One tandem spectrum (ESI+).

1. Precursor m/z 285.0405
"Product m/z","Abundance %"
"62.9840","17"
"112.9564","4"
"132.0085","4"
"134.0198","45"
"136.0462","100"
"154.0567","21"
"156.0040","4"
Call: Not annotated. Elutes at 5.6 min.

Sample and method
Organism or sample type: Homo sapiens
Instrument: ABI Sciex 6600 TripleTOF
Genotype: wild type
Strain: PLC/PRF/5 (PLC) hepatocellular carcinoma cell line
Material: Cultured cells
Run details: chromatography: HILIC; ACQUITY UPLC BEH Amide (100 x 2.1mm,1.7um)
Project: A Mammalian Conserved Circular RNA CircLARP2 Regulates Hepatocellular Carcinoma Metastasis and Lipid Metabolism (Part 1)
